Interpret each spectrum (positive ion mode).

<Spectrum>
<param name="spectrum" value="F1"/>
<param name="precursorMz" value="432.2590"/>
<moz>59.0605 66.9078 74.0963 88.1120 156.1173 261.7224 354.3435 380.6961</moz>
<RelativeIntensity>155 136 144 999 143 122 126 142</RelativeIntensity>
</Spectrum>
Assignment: Fragments with one fitting formula: 88.1120 C5H14N+, 74.0963 C4H12N+, 59.0605 C2H7N2+. Formula: undetermined. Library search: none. The spectrum may be mixed. Retention time: 18.1 min. CE 30.

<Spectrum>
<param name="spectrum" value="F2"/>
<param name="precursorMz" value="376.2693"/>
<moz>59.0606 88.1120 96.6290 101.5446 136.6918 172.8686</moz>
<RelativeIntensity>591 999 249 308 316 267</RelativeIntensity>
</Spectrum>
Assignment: Best ion formula, uncertain: C19H38NO6+. This scan alone may not settle the call. Much of the strong signal is not assigned to this ion. The spectrum may be mixed. Retention time: 18.1 min. CE 30.

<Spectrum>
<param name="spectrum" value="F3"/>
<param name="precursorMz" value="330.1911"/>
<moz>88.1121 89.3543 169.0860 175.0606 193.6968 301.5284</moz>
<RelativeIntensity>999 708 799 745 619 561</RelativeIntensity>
<annotation>"C5H14N+" "" "C9H13O3+" "C7H11O5+" "" ""</annotation>
</Spectrum>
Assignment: Best ion formula, uncertain: C16H28NO6+. The spectrum may be mixed. Retention time: 18.1 min. CE 30.

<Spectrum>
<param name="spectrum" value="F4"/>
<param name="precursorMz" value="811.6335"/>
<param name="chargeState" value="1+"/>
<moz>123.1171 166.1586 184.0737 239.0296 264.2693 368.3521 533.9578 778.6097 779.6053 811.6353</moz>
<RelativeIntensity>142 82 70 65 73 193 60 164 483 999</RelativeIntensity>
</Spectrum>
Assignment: Losses from the precursor: CH4O to 779.6053. Fragments with one fitting formula: 166.1586 C11H20N+. Formula: undetermined. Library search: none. Retention time: 18.1 min. CE 30.

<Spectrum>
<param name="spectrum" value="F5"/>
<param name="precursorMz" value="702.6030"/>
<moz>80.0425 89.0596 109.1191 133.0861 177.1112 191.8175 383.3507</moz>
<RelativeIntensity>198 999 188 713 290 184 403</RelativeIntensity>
<annotation>"" "" "" "" "" "" "C24H47O3+"</annotation>
</Spectrum>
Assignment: Best ion formula, uncertain: C44H80NO5+. The spectrum may be mixed. Retention time: 18.1 min. CE 30.

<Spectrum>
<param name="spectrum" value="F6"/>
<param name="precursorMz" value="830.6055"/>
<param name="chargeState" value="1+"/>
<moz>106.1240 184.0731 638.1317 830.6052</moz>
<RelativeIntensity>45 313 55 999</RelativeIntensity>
<annotation>"" "C5H15NO4P+" "" "C49H85NO7P+ (precursor)"</annotation>
</Spectrum>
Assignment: Best ion formula, uncertain: C49H85NO7P+. Retention time: 18.1 min. CE 30.

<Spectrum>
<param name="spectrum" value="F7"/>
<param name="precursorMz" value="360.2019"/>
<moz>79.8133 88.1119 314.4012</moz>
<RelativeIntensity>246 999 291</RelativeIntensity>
<annotation>"" "C5H14N+" ""</annotation>
</Spectrum>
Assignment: Best ion formula, uncertain: C17H30NO7+. Another ion of the same compound would help confirm this. The spectrum may be mixed. Retention time: 18.1 min. CE 30.

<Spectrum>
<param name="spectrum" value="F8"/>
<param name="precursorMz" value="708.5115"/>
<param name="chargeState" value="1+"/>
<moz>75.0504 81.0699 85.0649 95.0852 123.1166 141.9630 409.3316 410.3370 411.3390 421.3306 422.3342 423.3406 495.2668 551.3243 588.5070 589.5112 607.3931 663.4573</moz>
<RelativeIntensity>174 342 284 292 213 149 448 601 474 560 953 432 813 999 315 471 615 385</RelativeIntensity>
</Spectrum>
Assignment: Fragments with one fitting formula: 123.1166 C9H15+, 95.0852 C7H11+, 85.0649 C5H9O+, 81.0699 C6H9+. Formula: undetermined. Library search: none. The spectrum may be mixed. Retention time: 18.1 min. CE 30.

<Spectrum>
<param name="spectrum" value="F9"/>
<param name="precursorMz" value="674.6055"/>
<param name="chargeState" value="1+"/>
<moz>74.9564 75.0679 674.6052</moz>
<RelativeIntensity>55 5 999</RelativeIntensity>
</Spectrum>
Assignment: Composition C41H81NNaO4+; not identified further. Another ion of the same compound would help confirm this. Retention time: 18.1 min. CE 30.

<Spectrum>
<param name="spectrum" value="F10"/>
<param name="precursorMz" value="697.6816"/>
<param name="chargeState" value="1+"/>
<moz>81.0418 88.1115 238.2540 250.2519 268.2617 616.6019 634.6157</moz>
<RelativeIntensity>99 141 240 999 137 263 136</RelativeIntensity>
<annotation>"" "C5H14N+" "" "C17H32N+" "" "C41H78NO2+" ""</annotation>
</Spectrum>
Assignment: C43H89N2O4+; most likely C43H85NO4 as [M+NH4]+. No structure assigned. Retention time: 18.1 min. CE 30.

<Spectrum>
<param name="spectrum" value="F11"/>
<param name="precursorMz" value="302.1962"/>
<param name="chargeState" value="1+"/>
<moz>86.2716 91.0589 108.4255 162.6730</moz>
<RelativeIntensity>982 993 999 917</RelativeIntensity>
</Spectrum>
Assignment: Best ion formula, uncertain: C15H28NO5+. This scan alone may not settle the call. Retention time: 18.1 min. CE 30.

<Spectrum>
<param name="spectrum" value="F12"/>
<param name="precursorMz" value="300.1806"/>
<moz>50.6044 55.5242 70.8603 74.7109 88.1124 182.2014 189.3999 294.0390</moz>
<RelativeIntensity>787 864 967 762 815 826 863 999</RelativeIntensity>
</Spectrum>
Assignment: Composition C15H26NO5+; not identified further. This scan alone may not settle the call. Much of the strong signal is not assigned to this ion. Retention time: 18.1 min. CE 30.

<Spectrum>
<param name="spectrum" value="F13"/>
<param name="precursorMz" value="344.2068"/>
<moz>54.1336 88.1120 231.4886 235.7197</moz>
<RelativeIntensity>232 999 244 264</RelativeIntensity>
<annotation>"" "C5H14N+" "" ""</annotation>
</Spectrum>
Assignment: Best ion formula, uncertain: C17H30NO6+. Another ion of the same compound would help confirm this. The spectrum may be mixed. Retention time: 18.1 min. CE 30.

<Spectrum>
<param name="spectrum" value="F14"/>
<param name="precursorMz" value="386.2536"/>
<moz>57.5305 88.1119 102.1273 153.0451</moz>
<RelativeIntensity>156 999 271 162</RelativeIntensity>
<annotation>"" "C5H14N+" "C6H16N+" ""</annotation>
</Spectrum>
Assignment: Best ion formula, uncertain: C20H36NO6+. This scan alone may not settle the call. The spectrum may be mixed. Retention time: 18.1 min. CE 30.

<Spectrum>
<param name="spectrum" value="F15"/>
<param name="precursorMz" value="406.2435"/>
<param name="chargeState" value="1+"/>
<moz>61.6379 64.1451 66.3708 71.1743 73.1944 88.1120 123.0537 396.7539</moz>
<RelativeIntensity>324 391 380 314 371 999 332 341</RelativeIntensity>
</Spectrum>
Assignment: Best ion formula, uncertain: C19H36NO8+. This scan alone may not settle the call. Much of the strong signal is not assigned to this ion. Retention time: 18.1 min. CE 30.

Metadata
Mass spectrometer: Thermo Orbitrap ID-X Tribrid
Run type: pooled QC
Method: positive mode lipidomics, C18
Run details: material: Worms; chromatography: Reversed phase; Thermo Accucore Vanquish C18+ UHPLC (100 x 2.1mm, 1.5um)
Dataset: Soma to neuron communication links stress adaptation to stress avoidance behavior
